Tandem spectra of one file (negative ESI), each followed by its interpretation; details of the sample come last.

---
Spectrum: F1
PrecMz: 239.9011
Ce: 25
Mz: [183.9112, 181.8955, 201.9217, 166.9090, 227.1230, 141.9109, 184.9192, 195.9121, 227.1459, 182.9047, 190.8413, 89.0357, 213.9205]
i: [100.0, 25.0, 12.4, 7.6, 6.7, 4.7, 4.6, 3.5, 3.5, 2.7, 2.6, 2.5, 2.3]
Likely inorganic or metal-containing ion. Observed at 48 s.

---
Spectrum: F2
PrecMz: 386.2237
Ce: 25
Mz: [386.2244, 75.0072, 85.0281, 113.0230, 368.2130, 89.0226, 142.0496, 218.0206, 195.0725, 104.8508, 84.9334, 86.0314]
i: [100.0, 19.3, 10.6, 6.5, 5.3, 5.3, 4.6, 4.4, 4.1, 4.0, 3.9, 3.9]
Neutral losses: H2O to 368.2130. Observed at 77 s.

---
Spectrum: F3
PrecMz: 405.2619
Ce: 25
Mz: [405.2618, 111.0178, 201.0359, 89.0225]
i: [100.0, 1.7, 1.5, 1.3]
Best ion formula, uncertain: C24H37O5-. Another ion of the same compound would help confirm this. Observed at 70 s.

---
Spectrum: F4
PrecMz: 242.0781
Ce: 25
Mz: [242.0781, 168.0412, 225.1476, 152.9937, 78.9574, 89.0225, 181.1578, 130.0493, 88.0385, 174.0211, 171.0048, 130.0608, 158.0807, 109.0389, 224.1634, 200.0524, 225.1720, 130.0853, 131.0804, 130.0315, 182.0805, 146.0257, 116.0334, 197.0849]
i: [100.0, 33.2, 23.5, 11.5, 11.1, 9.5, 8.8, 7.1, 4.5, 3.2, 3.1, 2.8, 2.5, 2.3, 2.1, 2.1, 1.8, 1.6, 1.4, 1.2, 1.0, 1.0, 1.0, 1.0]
Best ion formula, uncertain: C7H17NO6P-. Another ion of the same compound would help confirm this. Observed at 65 s.

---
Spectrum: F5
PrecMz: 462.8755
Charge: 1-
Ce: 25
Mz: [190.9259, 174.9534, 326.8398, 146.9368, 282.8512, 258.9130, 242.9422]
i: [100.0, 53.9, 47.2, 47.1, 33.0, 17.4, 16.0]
Likely inorganic or metal-containing ion. Observed at 50 s.

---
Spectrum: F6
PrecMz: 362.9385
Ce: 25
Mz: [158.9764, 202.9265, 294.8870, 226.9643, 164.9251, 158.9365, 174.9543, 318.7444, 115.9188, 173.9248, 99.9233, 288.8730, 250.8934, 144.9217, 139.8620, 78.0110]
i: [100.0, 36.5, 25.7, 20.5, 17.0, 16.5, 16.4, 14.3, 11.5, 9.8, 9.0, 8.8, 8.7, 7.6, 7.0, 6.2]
Likely inorganic or metal-containing ion. Observed at 20 s.

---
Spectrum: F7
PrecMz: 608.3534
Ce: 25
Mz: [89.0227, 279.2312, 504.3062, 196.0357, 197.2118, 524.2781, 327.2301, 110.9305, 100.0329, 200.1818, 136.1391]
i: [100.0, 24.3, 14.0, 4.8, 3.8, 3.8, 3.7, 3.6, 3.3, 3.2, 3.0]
Best ion formula, uncertain: C29H55NO10P-. Another ion of the same compound would help confirm this. Much of the strong signal is not assigned to this ion. Observed at 106 s.

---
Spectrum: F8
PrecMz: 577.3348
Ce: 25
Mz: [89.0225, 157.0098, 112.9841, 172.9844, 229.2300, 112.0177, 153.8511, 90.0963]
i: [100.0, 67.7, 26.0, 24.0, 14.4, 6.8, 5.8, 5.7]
Best ion formula, uncertain: C32H49O9-. Another ion of the same compound would help confirm this. Much of the strong signal is not assigned to this ion. Observed at 71 s.

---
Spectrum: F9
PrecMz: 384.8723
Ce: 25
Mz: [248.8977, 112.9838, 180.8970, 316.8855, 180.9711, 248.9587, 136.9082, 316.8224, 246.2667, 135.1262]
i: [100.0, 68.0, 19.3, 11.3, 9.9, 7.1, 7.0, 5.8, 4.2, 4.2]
Likely inorganic or metal-containing ion. The spectrum may be mixed. Observed at 10 s.

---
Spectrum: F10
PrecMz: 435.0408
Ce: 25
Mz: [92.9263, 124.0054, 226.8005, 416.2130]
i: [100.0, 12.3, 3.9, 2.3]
Likely inorganic or metal-containing ion. Observed at 55 s.

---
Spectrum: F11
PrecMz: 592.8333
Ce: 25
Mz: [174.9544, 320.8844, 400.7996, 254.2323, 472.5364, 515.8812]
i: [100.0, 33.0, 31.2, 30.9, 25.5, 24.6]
Likely inorganic or metal-containing ion. Observed at 47 s.

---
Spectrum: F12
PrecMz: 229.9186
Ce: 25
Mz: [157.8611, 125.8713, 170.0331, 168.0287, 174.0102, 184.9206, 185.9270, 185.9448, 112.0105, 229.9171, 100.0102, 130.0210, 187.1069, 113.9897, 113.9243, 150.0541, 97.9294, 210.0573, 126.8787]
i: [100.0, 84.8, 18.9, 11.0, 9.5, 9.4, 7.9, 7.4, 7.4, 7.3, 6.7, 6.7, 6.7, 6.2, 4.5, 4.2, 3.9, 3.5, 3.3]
Likely inorganic or metal-containing ion. Observed at 54 s.

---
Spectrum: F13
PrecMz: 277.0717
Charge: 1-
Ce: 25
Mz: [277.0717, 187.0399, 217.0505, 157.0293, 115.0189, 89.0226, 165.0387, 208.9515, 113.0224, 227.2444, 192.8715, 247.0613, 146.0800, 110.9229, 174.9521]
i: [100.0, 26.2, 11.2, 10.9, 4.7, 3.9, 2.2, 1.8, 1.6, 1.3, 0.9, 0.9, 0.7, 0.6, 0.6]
Neutral losses: C2H4O2 to 217.0505, C6H10O5 to 115.0189. Observed at 91 s.

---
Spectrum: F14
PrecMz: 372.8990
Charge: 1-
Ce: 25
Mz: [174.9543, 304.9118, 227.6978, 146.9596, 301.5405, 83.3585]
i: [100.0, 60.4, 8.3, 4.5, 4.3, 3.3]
Likely inorganic or metal-containing ion. Observed at 48 s.

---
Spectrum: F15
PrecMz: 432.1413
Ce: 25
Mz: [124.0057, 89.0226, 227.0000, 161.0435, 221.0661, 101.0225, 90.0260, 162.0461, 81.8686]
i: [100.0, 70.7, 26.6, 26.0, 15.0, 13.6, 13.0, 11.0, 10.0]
Best ion formula, uncertain: C15H27O14-. The selected precursor is its M+1 isotope peak. Observed at 84 s.

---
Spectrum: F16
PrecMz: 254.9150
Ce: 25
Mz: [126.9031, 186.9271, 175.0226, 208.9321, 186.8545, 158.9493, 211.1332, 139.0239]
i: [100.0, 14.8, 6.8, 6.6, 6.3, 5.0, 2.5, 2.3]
Likely inorganic or metal-containing ion. The spectrum may be mixed. Observed at 51 s.

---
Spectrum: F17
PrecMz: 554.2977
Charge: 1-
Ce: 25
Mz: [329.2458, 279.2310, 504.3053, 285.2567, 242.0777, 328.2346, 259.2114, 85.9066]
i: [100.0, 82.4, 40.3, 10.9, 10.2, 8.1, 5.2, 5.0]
ann: [null, "C18H31O2-", null, "C21H33-", null, null, null, null]
Tentatively the lipid LPC 18:2 (C26H50NO7P, [M+Cl]-). Observed at 100 s.

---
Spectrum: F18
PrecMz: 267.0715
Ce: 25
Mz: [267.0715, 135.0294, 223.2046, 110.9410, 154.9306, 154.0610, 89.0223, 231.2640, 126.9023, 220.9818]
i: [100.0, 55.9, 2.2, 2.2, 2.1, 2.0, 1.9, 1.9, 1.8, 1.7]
Best ion formula, uncertain: C10H11N4O5-. Observed at 116 s.

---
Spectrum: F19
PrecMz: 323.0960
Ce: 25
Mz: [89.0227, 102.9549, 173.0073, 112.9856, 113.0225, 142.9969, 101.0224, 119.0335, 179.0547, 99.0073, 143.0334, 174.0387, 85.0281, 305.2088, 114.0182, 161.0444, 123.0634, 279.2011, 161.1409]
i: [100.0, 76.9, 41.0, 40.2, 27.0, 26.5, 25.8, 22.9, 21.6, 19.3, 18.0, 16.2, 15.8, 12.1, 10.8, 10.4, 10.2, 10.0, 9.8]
Neutral losses: C6H10O5 to 161.0444, C6H12O6 to 143.0334. Observed at 64 s.

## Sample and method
Organism: Mus musculus
MS platform: Thermo Q Exactive Plus Orbitrap
Material: liver
Method: negative mode, reversed phase C18
Time: 16 weeks
Treatment: normal diet
Genotype: wild type
This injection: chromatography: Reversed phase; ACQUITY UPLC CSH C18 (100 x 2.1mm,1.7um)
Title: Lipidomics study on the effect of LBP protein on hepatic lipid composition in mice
